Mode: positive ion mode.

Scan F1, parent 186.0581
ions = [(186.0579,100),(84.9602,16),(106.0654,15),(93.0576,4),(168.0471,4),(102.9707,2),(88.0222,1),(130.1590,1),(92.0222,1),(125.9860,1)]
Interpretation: Best ion formula, uncertain: C8H12NO2S+. This spectrum alone may not be enough to confirm it. Retention time: 7.0 min.

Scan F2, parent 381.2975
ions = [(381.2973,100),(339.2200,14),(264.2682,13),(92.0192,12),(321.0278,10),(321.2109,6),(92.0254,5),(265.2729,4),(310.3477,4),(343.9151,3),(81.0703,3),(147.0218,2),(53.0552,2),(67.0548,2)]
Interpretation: Low-mass fragments fit 81.0703 C6H9+, 67.0548 C5H7+. Retention time: 7.0 min.

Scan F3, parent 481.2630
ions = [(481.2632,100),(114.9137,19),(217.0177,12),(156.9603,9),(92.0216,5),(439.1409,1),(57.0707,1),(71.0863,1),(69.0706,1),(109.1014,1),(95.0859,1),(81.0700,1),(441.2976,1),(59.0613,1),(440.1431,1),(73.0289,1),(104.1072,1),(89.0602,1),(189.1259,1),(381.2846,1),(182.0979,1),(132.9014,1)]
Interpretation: Low-mass fragments fit 109.1014 C8H13+, 95.0859 C7H11+, 81.0700 C6H9+. Retention time: 7.0 min.

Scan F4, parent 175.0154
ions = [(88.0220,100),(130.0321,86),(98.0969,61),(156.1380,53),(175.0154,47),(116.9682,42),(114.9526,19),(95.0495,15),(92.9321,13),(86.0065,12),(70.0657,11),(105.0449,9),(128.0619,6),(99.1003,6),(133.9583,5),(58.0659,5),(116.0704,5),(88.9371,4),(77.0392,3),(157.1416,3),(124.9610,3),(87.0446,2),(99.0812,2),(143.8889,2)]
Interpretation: Losses from the precursor: HPO3 to 95.0495. Low-mass fragments fit 95.0495 C6H7O+. Retention time: 7.0 min.

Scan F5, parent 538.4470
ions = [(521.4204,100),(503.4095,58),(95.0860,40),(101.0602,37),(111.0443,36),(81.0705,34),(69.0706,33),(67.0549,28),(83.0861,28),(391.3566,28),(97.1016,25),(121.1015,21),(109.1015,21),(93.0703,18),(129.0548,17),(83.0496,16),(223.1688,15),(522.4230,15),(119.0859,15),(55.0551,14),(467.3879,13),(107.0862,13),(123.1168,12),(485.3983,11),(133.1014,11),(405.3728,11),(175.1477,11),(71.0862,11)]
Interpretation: Best ion formula, uncertain: C32H60NO5+. This scan alone may not settle the call. Retention time: 7.0 min.
Peak assignments: m/z 55.0551 C4H7+ | m/z 67.0549 C5H7+ | m/z 69.0706 C5H9+ | m/z 71.0862 C5H11+ | m/z 81.0705 C6H9+ | m/z 83.0496 C5H7O+ | m/z 83.0861 C6H11+ | m/z 93.0703 C7H9+ | m/z 95.0860 C7H11+ | m/z 97.1016 C7H13+ | m/z 101.0602 C5H9O2+ | m/z 107.0862 C8H11+ | m/z 109.1015 C8H13+ | m/z 111.0443 C6H7O2+ | m/z 119.0859 C9H11+ | m/z 121.1015 C9H13+ | m/z 123.1168 C9H15+ | m/z 129.0548 C6H9O3+ | m/z 133.1014 C10H13+ | m/z 175.1477 C13H19+ | m/z 405.3728 C27H49O2+ loss of C5H11NO3 | m/z 503.4095 C32H55O4+ loss of H2O + NH3 | m/z 521.4204 C32H57O5+ loss of NH3

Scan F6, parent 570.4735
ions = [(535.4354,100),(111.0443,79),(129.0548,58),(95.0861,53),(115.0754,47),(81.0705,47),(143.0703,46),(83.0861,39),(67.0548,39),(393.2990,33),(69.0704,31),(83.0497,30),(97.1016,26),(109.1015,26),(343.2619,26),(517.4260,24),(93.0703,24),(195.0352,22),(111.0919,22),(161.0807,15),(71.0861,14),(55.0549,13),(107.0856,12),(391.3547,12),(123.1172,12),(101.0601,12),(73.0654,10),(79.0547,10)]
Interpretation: Low-mass fragments fit 143.0703 C7H11O3+, 129.0548 C6H9O3+, 123.1172 C9H15+, 115.0754 C6H11O2+, 111.0919 C6H11N2+, 111.0443 C6H7O2+, 109.1015 C8H13+, 107.0856 C8H11+, 101.0601 C5H9O2+, 97.1016 C7H13+, 95.0861 C7H11+, 93.0703 C7H9+, 83.0861 C6H11+, 83.0497 C5H7O+, 81.0705 C6H9+, 79.0547 C6H7+, 73.0654 C4H9O+, 71.0861 C5H11+, 69.0704 C5H9+, 67.0548 C5H7+, 55.0549 C4H7+. Retention time: 7.0 min.

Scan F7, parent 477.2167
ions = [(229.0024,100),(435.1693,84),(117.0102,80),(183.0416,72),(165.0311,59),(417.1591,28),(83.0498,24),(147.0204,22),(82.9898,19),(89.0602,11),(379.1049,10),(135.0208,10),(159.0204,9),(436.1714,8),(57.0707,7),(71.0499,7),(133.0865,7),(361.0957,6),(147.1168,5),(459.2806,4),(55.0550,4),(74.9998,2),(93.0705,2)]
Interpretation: Low-mass fragments fit 147.1168 C11H15+, 133.0865 C6H13O3+, 89.0602 C4H9O2+, 83.0498 C5H7O+. Retention time: 7.0 min.

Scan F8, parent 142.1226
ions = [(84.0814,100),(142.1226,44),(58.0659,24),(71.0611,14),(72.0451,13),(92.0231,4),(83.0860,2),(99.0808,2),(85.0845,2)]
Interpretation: Likely formula C8H15NO ([M+H]+, ion C8H16NO+). Retention time: 7.0 min.
Peak assignments: m/z 58.0659 C3H8N+ loss of C5H8O | m/z 72.0451 C3H6NO+ loss of C5H10 | m/z 84.0814 C5H10N+ loss of C3H6O | m/z 142.1226 C8H16NO+ precursor

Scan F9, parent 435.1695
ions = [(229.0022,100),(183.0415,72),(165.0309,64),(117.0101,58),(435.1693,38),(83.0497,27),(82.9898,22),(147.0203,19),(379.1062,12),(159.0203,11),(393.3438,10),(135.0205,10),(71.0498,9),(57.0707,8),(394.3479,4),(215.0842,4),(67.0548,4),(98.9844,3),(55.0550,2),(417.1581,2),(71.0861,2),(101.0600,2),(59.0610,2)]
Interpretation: Likely formula C19H32O7P2 ([M+H]+, ion C19H33O7P2+). Class: Benzene and substituted derivatives. Retention time: 7.0 min.
Chance of each structure for C19H32O7P2 [M+H]+: CC(C)(C)c1ccc(OP2OCC(CO)(COP(O)O)CO2)c(C(C)(C)C)c1 (in silico), p=20% | not listed, p=80%
Peak assignments: m/z 57.0707 C4H9+ | m/z 71.0498 C4H7O+ | m/z 82.9898 H4O3P+ | m/z 83.0497 C5H7O+ | m/z 135.0205 C4H8O3P+ | m/z 147.0203 C5H8O3P+ | m/z 159.0203 C6H8O3P+ | m/z 165.0309 C5H10O4P+ | m/z 435.1693 C19H33O7P2+ precursor

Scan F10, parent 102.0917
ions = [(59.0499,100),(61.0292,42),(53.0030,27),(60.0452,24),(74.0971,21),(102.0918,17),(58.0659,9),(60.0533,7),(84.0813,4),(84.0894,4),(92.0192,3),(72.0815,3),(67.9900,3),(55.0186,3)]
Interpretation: Best ion formula, uncertain: C5H12NO+. Retention time: 7.0 min.
Peak assignments: m/z 58.0659 C3H8N+ loss of C2H4O | m/z 59.0499 C3H7O+ loss of C2H5N | m/z 60.0452 C2H6NO+ loss of C3H6 | m/z 74.0971 C4H12N+ loss of CO | m/z 102.0918 C5H12NO+ precursor

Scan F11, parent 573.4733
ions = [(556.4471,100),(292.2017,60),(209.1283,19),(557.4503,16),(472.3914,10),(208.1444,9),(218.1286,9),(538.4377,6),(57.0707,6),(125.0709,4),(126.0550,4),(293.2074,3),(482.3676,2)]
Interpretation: Likely formula C34H57N3O3 ([M+NH4]+, ion C34H61N4O3+). Retention time: 7.0 min.

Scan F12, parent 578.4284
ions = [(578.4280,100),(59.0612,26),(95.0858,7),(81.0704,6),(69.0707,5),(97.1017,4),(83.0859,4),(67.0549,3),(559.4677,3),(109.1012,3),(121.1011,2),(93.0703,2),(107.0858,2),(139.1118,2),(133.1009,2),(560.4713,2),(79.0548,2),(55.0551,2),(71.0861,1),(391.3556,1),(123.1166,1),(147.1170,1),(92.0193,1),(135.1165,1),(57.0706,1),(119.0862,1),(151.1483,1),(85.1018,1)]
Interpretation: Likely formula C34H57N3O3 ([M+Na]+, ion C34H57N3NaO3+). This ion alone may not settle the call. Retention time: 7.0 min.
Peak assignments: m/z 55.0551 C4H7+ | m/z 59.0612 C2H7N2+ | m/z 67.0549 C5H7+ | m/z 69.0707 C5H9+ | m/z 71.0861 C5H11+ | m/z 79.0548 C6H7+ | m/z 81.0704 C6H9+ | m/z 83.0859 C6H11+ | m/z 93.0703 C7H9+ | m/z 95.0858 C7H11+ | m/z 97.1017 C7H13+ | m/z 107.0858 C8H11+ | m/z 109.1012 C8H13+ | m/z 121.1011 C9H13+ | m/z 133.1009 C10H13+ | m/z 139.1118 C9H15O+ | m/z 578.4280 C34H57N3NaO3+ precursor

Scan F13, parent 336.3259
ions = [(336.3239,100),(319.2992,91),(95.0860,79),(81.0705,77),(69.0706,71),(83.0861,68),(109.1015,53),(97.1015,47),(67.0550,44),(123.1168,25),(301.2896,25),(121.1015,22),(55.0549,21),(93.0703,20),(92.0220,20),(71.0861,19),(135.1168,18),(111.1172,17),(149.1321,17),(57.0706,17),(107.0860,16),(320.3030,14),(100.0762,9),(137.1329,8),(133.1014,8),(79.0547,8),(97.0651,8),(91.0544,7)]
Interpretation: Losses from the precursor: NH3 to 319.2992, H2O + NH3 to 301.2896. Low-mass fragments fit 137.1329 C10H17+, 135.1168 C10H15+, 133.1014 C10H13+, 123.1168 C9H15+, 121.1015 C9H13+, 111.1172 C8H15+, 109.1015 C8H13+, 107.0860 C8H11+, 100.0762 C5H10NO+, 97.1015 C7H13+, 97.0651 C6H9O+, 95.0860 C7H11+, 93.0703 C7H9+, 91.0544 C7H7+, 83.0861 C6H11+, 81.0705 C6H9+, 79.0547 C6H7+, 71.0861 C5H11+. Retention time: 7.0 min.

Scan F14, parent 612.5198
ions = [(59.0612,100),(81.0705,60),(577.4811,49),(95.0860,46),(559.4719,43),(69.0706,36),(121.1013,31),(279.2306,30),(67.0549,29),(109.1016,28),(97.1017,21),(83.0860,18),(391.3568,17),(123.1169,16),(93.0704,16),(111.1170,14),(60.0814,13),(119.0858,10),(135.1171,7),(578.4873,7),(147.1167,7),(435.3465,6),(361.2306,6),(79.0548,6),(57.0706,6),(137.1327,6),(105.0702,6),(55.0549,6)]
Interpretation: Best ion formula, uncertain: C36H70NO6+. Retention time: 7.1 min.
Peak assignments: m/z 55.0549 C4H7+ | m/z 57.0706 C4H9+ | m/z 67.0549 C5H7+ | m/z 69.0706 C5H9+ | m/z 79.0548 C6H7+ | m/z 81.0705 C6H9+ | m/z 83.0860 C6H11+ | m/z 93.0704 C7H9+ | m/z 95.0860 C7H11+ | m/z 97.1017 C7H13+ | m/z 105.0702 C8H9+ | m/z 109.1016 C8H13+ | m/z 111.1170 C8H15+ | m/z 119.0858 C9H11+ | m/z 121.1013 C9H13+ | m/z 123.1169 C9H15+ | m/z 135.1171 C10H15+ | m/z 137.1327 C10H17+ | m/z 147.1167 C11H15+

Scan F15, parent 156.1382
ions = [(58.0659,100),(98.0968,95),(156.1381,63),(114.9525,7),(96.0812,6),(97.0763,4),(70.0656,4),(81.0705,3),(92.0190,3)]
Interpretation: Tentatively Triacetonamine, CC1(C)CC(=O)CC(C)(C)N1 (C9H17NO, [M+H]+). Retention time: 7.1 min.
Chance of each structure for C9H17NO [M+H]+: Triacetonamine, CC1(C)CC(=O)CC(C)(C)N1, p=66% | not listed, p=34%
Peak assignments: m/z 58.0659 C3H8N+ loss of C6H10O | m/z 96.0812 C6H10N+ loss of C3H8O | m/z 98.0968 C6H12N+ loss of C3H6O | m/z 156.1381 C9H18NO+ precursor

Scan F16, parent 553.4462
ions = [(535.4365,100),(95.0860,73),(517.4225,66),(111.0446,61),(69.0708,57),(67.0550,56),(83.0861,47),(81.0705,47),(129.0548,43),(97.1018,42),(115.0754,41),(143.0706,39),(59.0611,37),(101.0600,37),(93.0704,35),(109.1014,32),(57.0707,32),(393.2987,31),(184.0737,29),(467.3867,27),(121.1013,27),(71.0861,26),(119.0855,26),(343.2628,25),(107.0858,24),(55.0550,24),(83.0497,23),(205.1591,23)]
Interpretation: Losses from the precursor: H2O to 535.4365. Low-mass fragments fit 143.0706 C7H11O3+, 129.0548 C6H9O3+, 121.1013 C9H13+, 119.0855 C9H11+, 115.0754 C6H11O2+, 111.0446 C6H7O2+, 109.1014 C8H13+, 107.0858 C8H11+, 101.0600 C5H9O2+, 97.1018 C7H13+, 95.0860 C7H11+, 93.0704 C7H9+, 83.0861 C6H11+, 83.0497 C5H7O+, 81.0705 C6H9+, 71.0861 C5H11+. Retention time: 7.1 min.

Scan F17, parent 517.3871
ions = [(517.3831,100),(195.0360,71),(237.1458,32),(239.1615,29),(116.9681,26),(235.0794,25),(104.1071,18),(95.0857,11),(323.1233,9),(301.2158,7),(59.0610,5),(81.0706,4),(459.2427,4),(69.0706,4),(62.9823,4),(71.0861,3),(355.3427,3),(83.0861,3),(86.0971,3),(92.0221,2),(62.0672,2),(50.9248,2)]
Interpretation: Low-mass fragments fit 104.1071 C5H14NO+, 95.0857 C7H11+, 81.0706 C6H9+, 59.0610 C2H7N2+. Possible markers: 104.1071 (choline). Retention time: 7.1 min.

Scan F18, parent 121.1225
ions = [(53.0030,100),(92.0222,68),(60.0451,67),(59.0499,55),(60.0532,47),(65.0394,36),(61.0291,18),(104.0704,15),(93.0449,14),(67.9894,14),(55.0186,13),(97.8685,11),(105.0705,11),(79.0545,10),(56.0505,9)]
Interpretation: No annotation. Retention time: 7.1 min.

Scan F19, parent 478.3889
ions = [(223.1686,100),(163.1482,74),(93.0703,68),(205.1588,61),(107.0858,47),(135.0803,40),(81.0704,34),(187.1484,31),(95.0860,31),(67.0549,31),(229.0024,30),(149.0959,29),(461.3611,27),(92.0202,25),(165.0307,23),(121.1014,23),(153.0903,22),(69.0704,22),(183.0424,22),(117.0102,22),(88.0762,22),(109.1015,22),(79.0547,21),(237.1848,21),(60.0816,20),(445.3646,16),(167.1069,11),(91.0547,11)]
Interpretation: Best ion formula, uncertain: C29H52NO4+. Retention time: 7.1 min.
Peak assignments: m/z 67.0549 C5H7+ | m/z 69.0704 C5H9+ | m/z 79.0547 C6H7+ | m/z 81.0704 C6H9+ | m/z 91.0547 C7H7+ | m/z 93.0703 C7H9+ | m/z 95.0860 C7H11+ | m/z 107.0858 C8H11+ | m/z 109.1015 C8H13+ | m/z 121.1014 C9H13+ | m/z 135.0803 C9H11O+ | m/z 149.0959 C10H13O+ | m/z 163.1482 C12H19+ | m/z 167.1069 C10H15O2+ | m/z 187.1484 C14H19+ | m/z 205.1588 C14H21O+ | m/z 237.1848 C15H25O2+

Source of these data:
Organism: Homo sapiens
Instrument: Q-Exactive MS
Study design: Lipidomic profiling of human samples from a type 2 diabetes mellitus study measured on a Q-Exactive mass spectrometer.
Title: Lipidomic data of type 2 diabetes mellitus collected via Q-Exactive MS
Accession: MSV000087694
